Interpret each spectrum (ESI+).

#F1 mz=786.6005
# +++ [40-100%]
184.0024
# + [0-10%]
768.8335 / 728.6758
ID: Ion formula probably C44H85NO8P+. A better scan would help confirm this. Eluted at 4645 s.

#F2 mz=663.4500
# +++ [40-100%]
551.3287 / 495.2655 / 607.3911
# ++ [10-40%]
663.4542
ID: [M+H]+ of C42H63O4P, probably Tris(2,4-di-tert-butylphenyl)phosphate, CC(C)(C)c1ccc(OP(=O)(Oc2ccc(C(C)(C)C)cc2C(C)(C)C)Oc2ccc(C(C)(C)C)cc2C(C)(C)C)c(C(C)(C)C)c1. Eluted at 4653 s.
Chance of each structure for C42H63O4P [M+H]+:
Tris(2,4-di-tert-butylphenyl)phosphate, CC(C)(C)c1ccc(OP(=O)(Oc2ccc(C(C)(C)C)cc2C(C)(C)C)Oc2ccc(C(C)(C)C)cc2C(C)(C)C)c(C(C)(C)C)c1: 0.80
tris(3,5-ditert-butylphenyl) phosphate, CC(C)(C)c1cc(OP(=O)(Oc2cc(C(C)(C)C)cc(C(C)(C)C)c2)Oc2cc(C(C)(C)C)cc(C(C)(C)C)c2)cc(C(C)(C)C)c1: 0.04
something else: 0.16
Peak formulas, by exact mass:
663.4542: C42H64O4P+ precursor
607.3911: C38H56O4P+ (loss of C4H8)
551.3287: C34H48O4P+ (loss of C8H16)
495.2655: C30H40O4P+ (loss of C12H24)

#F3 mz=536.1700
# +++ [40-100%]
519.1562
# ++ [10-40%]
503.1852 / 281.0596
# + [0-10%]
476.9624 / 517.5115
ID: Reads as siloxane background ion. A better scan would help confirm this. Eluted at 4637 s.

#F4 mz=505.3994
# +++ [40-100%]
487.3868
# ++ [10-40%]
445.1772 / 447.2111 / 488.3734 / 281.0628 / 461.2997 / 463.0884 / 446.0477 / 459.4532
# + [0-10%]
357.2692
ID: Ion formula probably C30H53N2O4+. Eluted at 4629 s.

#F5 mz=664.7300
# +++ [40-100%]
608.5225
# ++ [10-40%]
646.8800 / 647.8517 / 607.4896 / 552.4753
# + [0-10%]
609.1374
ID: Reads as inorganic or metal-containing ion. Eluted at 4653 s.

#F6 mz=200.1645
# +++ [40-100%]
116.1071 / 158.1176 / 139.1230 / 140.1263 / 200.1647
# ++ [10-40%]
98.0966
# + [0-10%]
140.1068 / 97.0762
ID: Ion C11H22NO2+, likely [M+H]+ of C11H21NO2; structure open. Eluted at 4654 s.
Peak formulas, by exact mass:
200.1647: C11H22NO2+ precursor
158.1176: C8H16NO2+ (loss of C3H6)
140.1068: C8H14NO+ (loss of C3H8O)
116.1071: C6H14NO+ (loss of C5H8O)
98.0966: C6H12N+ (loss of C5H10O2)

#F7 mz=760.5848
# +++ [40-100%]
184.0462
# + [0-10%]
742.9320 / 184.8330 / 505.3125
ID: Ion formula C42H83NO8P+; adduct and structure open. Eluted at 4614 s.

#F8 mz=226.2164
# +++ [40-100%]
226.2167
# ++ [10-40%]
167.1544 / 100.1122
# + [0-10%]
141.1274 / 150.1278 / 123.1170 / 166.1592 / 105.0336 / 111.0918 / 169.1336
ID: Ion formula probably C14H28NO+. A better scan would help confirm this. Eluted at 4648 s.
Peak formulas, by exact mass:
226.2167: C14H28NO+ precursor
166.1592: C11H20N+ (loss of C3H8O)
141.1274: C9H17O+ (loss of C5H11N)
123.1170: C9H15+ (loss of C5H13NO)
100.1122: C6H14N+ (loss of C8H14O)

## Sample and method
Organism: Homo sapiens
MS platform: LTQ Orbitrap Velos
Preparation in this study: MPLEx chloroform/methanol extraction of cells; lipid (organic) phase dried and analysed by reversed-phase LC-MS/MS on LTQ Orbitrap Velos, positive mode, HSS T3 column.
Study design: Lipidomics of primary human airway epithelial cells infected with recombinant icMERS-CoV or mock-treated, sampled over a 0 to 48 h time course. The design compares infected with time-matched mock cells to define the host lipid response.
Method: lipidomics, positive mode, LC-MS/MS, LTQ Orbitrap Velos
Material: primary human airway epithelial cells
Treatment: icMERS-CoV infection
Time: 36 h
Extract: MPLEx chloroform/methanol, lipid phase
Title: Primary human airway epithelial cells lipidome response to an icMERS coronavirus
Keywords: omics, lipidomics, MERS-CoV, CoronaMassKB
